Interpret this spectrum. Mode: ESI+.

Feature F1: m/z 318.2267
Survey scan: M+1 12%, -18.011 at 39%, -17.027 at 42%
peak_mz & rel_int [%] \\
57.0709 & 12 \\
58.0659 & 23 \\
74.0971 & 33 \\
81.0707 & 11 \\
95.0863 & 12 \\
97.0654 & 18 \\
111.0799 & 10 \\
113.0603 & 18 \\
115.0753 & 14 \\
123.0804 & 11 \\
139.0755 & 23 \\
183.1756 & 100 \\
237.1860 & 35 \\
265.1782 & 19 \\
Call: Best ion formula, uncertain: C16H32NO5+. It comes off at 785 s. CE 30.
Fragment ions: 57.0709 C4H9+; 81.0707 C6H9+; 95.0863 C7H11+; 97.0654 C6H9O+; 111.0799 C7H11O+; 113.0603 C6H9O2+; 115.0753 C6H11O2+; 123.0804 C8H11O+; 139.0755 C8H11O2+; 183.1756 C12H23O+; 237.1860 C15H25O2+

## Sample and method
Organism: Homo sapiens
Acquired on: Agilent 6545 QTOF
Strain: MDA-MB-231
Extract: 80% methanol
Material: breast cancer cells
Genotype: KDM2B knockdown (shKDM2B)
Sample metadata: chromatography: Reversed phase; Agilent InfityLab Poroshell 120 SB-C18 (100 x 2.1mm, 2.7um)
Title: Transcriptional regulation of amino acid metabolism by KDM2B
